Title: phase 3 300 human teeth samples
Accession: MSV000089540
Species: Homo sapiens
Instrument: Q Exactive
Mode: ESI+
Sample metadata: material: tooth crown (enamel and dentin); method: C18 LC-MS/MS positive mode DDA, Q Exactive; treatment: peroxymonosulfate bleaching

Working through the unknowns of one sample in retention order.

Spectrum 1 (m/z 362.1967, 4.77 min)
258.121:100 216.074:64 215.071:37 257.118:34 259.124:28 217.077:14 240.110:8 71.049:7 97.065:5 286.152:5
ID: The ion is C20H28NO5+. A better scan would help confirm this. Much of the strong signal is not assigned to this ion.

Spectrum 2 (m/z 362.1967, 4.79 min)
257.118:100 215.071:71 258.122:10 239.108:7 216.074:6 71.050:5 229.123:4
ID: Ion C20H28NO5+, likely [M+NH4]+ of C20H24O5; structure open. Estimated probability 0.85.
Possible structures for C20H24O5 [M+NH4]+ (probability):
- CC(C)=CCC(OC(=O)C(C)C)c1coc(-c2cc(O)ccc2O)c1, p=10%
- not listed, p=90%

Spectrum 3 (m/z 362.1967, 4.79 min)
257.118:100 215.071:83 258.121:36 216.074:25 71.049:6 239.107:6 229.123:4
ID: Ion C20H28NO5+, likely [M+NH4]+ of C20H24O5; structure open. Estimated probability 0.85.
Possible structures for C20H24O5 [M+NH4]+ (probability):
- CC(C)=CCC(OC(=O)C(C)C)c1coc(-c2cc(O)ccc2O)c1, p=10%
- not listed, p=90%

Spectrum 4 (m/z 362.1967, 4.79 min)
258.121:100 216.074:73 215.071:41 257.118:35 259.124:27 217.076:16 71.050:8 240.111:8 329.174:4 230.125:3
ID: The ion is C20H28NO5+. A better scan would help confirm this. Much of the strong signal is not assigned to this ion.

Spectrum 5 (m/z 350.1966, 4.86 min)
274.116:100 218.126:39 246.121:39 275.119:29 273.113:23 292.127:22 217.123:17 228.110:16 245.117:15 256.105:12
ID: Tentative composition C19H28NO5+. Much of the strong signal is not assigned to this ion.

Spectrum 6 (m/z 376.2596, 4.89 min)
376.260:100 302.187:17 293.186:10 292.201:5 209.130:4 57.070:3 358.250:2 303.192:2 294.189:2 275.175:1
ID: Mass differences fit H2O to 358.250. Likely CC(C)(C)C(=O)Nc1cc(NC(=O)C(C)(C)C)cc(NC(=O)C(C)(C)C)c1 (C21H33N3O3, [M+H]+). Likely class: Benzene and substituted derivatives. Estimated probability 0.76.
Possible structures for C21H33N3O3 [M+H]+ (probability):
- CC(C)(C)C(=O)Nc1cc(NC(=O)C(C)(C)C)cc(NC(=O)C(C)(C)C)c1, p=76%
- not listed, p=24%

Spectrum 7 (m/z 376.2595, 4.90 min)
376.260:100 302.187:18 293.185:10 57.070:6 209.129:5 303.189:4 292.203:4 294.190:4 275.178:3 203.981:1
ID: Likely CC(C)(C)C(=O)Nc1cc(NC(=O)C(C)(C)C)cc(NC(=O)C(C)(C)C)c1 (C21H33N3O3, [M+H]+). Estimated probability 0.76.
Possible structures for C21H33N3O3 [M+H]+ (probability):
- CC(C)(C)C(=O)Nc1cc(NC(=O)C(C)(C)C)cc(NC(=O)C(C)(C)C)c1, p=76%
- not listed, p=24%

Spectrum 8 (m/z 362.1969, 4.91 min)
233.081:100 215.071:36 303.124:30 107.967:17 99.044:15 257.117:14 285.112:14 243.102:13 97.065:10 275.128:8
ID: Mass differences fit C3H9N to 303.124. Ion C20H28NO5+, likely [M+NH4]+ of C20H24O5; structure open. Estimated probability 0.70.

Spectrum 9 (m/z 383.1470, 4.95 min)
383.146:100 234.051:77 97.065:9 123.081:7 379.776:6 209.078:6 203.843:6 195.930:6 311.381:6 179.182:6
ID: Tentative composition C20H24NaO6+. Estimated probability 0.79.
Possible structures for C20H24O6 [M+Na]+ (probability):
- CCOC(=O)C1C(=O)C=C(C)C(C(=O)OCC)C1c1ccc(OC)cc1, p=21%
- not listed, p=79%

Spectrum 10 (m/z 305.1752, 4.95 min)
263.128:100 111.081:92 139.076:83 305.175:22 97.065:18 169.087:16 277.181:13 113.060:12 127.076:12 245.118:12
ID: Mass differences fit CO to 277.181, C3H6 to 263.128. Tentative composition C18H25O4+. Estimated probability 0.88.

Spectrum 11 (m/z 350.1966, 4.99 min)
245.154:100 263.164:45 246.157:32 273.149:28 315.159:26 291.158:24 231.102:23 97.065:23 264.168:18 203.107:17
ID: Mass differences fit H2O + NH3 to 315.159. Main product ions: 315.159 C19H23O4+, 273.149 C17H21O3+, 263.164 C16H23O3+, 245.154 C16H21O2+. Ion C19H28NO5+, likely [M+NH4]+ of C19H24O5; structure open. Estimated probability 0.75.

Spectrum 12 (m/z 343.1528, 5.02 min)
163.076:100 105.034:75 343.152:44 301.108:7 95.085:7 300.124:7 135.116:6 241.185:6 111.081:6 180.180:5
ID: [M+H]+ of C20H22O5; best candidate, uncertain: Di(propylene glycol) dibenzoate, CC(COCC(C)OC(=O)c1ccccc1)OC(=O)c1ccccc1. Likely class: Benzene and substituted derivatives. Estimated probability 0.51.
Possible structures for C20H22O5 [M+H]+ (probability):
- Di(propylene glycol) dibenzoate, CC(COCC(C)OC(=O)c1ccccc1)OC(=O)c1ccccc1, p=51%
- 2-(2-benzoyloxypropoxy)propyl benzoate, CC(COC(=O)c1ccccc1)OCC(C)OC(=O)c1ccccc1, p=22%
- 3-(3-benzoyloxypropoxy)propyl benzoate, O=C(OCCCOCCCOC(=O)c1ccccc1)c1ccccc1, p=12%
- 2-(1-benzoyloxypropan-2-yloxy)propyl benzoate, CC(COC(=O)c1ccccc1)OC(C)COC(=O)c1ccccc1, p=6%
- not listed, p=9%

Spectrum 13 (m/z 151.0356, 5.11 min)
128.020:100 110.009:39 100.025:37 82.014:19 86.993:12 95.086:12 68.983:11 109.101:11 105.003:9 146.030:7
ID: Reads as magnesium adduct ion (MgC5H7N2O2+). Estimated probability 0.79.

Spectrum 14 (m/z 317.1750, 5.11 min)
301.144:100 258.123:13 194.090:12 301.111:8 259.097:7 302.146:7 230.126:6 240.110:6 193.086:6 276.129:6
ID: Ion C19H25O4+, likely [M+H]+ of C19H24O4; structure open. A better scan would help confirm this. Estimated probability 0.85.
Possible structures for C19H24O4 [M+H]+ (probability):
- CC1CCCC2(C)C1=C(O)C(=O)c1cc(C(C)C)c(O)c(O)c12, p=11%
- not listed, p=89%

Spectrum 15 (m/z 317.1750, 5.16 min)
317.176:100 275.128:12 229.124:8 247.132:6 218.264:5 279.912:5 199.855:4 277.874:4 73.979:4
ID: Mass differences fit C3H6 to 275.128. The ion is C19H25O4+. A better scan would help confirm this.

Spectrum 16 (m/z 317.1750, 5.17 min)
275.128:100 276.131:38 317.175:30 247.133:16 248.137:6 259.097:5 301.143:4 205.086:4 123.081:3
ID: Mass differences fit C3H6 to 275.128. Main product ions: 275.128 C16H19O4+, 259.097 C15H15O4+, 247.133 C15H19O3+. Ion C19H25O4+, likely [M+H]+ of C19H24O4; structure open. Estimated probability 0.79.

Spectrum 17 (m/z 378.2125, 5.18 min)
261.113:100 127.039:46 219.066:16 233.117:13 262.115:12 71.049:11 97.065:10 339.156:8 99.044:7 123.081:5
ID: Ion C17H32NO8+, likely [M+NH4]+ of C17H28O8; structure open. A better scan would help confirm this. Estimated probability 0.77.
Possible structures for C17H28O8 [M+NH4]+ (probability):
- C(OCC(COCC1CO1)(COCC1CO1)COCC1CO1)C1CO1, p=21%
- CC=COOCC(COOC=CC)(COOC=CC)COOC=CC (in silico), p=3%
- O=CCCOCC(COCCC=O)(COCCC=O)COCCC=O, p=3%
- not listed, p=73%

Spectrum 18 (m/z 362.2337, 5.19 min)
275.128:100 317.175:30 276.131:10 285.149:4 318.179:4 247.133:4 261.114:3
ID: Mass differences fit C2H7N to 317.175. Formula candidates: C21H32NO4+, score 0.58. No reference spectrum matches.

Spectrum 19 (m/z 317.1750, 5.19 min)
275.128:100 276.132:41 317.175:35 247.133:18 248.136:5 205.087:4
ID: Mass differences fit C3H6 to 275.128. Ion C19H25O4+, likely [M+H]+ of C19H24O4; structure open. Estimated probability 0.80.

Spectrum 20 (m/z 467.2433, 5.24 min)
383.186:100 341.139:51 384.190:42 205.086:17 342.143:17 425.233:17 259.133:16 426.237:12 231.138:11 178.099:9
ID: Mass differences fit C2H2O to 425.233. Assigned ions: 425.233 C26H33O5+, 383.186 C23H27O5+, 341.139 C20H21O5+, 259.133 C16H19O3+, 231.138 C15H19O2+, 205.086 C12H13O3+. Ion C28H35O6+, likely [M+H]+ of C28H34O6; structure open. Estimated probability 0.87.

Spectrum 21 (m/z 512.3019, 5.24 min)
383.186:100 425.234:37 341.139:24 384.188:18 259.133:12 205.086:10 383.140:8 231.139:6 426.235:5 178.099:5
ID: Ion C30H42NO6+, likely [M+NH4]+ of C30H38O6; structure open. A better scan would help confirm this. Estimated probability 0.83.

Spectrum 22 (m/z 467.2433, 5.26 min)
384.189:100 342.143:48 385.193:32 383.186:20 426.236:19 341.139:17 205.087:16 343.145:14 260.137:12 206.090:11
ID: Tentative composition C28H35O6+. A better scan would help confirm this.

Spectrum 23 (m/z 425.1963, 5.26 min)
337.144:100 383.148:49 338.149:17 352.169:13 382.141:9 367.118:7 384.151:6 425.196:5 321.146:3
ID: Tentative composition C25H29O6+. Estimated probability 0.62.

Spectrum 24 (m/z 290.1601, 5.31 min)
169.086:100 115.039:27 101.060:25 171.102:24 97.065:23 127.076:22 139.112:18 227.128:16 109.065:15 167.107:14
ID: Fragment formulas: 169.086 C9H13O3+, 115.039 C5H7O3+, 101.060 C5H9O2+. Ion C13H24NO6+, likely [M+NH4]+ of C13H20O6; structure open. Estimated probability 0.89.

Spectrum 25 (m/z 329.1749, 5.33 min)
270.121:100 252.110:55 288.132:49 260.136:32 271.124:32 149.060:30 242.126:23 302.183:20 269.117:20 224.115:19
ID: Tentative composition C20H25O4+. Much of the strong signal is not assigned to this ion.

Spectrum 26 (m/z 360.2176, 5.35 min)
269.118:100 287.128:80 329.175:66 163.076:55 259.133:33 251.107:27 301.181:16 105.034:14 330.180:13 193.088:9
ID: Mass differences fit CH5N to 329.175. Tentative composition C21H30NO4+. Another ion of the same compound would help confirm this. Estimated probability 0.69.

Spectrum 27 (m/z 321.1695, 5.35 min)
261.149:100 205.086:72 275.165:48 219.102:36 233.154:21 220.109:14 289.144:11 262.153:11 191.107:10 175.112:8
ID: Mass differences fit CH4O to 289.144, CH2O2 to 275.165, C2H4O2 to 261.149. Ion C18H25O5+, likely [M+H]+ of C18H24O5; structure open. Estimated probability 0.90.

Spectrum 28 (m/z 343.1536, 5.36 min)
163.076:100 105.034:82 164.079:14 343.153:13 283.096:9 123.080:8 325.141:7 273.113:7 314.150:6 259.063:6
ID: [M+H]+ of C20H22O5; best candidate, uncertain: Di(propylene glycol) dibenzoate, CC(COCC(C)OC(=O)c1ccccc1)OC(=O)c1ccccc1. Likely class: Benzene and substituted derivatives. Estimated probability 0.59.
Possible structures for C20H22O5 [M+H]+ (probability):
- Di(propylene glycol) dibenzoate, CC(COCC(C)OC(=O)c1ccccc1)OC(=O)c1ccccc1, p=59%
- 2-(2-benzoyloxypropoxy)propyl benzoate, CC(COC(=O)c1ccccc1)OCC(C)OC(=O)c1ccccc1, p=11%
- 3-(3-benzoyloxypropoxy)propyl benzoate, O=C(OCCCOCCCOC(=O)c1ccccc1)c1ccccc1, p=10%
- 2-(1-benzoyloxypropan-2-yloxy)propyl benzoate, CC(COC(=O)c1ccccc1)OC(C)COC(=O)c1ccccc1, p=9%
- not listed, p=11%

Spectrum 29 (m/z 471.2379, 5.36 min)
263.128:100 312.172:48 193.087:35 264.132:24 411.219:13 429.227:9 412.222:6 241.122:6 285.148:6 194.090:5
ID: Tentative composition C27H35O7+. Estimated probability 0.54.

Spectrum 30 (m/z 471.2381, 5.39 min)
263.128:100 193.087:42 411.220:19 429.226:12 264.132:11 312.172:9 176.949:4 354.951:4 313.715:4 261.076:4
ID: Tentative composition C27H35O7+. Estimated probability 0.54.
